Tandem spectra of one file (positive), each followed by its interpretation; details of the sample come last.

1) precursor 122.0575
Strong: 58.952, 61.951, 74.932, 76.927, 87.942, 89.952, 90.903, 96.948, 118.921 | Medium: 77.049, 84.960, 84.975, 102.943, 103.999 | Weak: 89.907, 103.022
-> Tentative composition C5H9NNaO+. This ion alone may not settle the call. Some main peaks are unassigned, so the spectrum may be mixed. RT = 281 s

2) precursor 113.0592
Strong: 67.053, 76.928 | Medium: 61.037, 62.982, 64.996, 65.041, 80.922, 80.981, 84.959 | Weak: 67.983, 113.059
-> Tentative composition C6H9O2+. This scan alone may not settle the call. Some main peaks are unassigned, so the spectrum may be mixed. RT = 323 s

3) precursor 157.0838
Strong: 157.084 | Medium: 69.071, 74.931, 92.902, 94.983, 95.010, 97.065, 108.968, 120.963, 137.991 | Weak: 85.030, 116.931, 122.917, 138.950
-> No confident match or formula. RT = 284 s

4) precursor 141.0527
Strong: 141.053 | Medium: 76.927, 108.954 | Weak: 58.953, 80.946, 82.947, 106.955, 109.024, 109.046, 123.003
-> Tentative composition C5H10NaO3+. RT = 296 s

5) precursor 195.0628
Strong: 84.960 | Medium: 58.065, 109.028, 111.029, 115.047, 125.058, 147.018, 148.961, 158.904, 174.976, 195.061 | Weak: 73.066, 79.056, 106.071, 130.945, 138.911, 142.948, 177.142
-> No annotation. RT = 334 s

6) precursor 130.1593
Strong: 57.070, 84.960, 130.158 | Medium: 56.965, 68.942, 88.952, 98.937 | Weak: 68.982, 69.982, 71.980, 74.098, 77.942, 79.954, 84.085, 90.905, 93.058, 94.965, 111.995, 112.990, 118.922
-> Composition C8H20N+; not identified further. Some main peaks are unassigned, so the spectrum may be mixed. RT = 293 s

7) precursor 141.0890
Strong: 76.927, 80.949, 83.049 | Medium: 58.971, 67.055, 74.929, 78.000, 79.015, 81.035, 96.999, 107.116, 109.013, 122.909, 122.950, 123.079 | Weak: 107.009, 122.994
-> Losses from the precursor: H2O to 123.079. RT = 325 s

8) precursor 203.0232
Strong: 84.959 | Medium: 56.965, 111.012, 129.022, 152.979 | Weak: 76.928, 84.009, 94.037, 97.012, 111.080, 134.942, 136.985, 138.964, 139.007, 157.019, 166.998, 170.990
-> Likely inorganic or metal-containing ion. RT = 318 s

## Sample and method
Source: Mus musculus
MS platform: 6545 Q-TOF LC/MS
Latitude and longitude as deposited: 40.00 N, 83.02 W
Health: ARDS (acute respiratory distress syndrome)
Extract: chloroform-methanol-water (1:3:1)
Treatment: LPS, no vesicle treatment
Material: bronchoalveolar lavage fluid
Title: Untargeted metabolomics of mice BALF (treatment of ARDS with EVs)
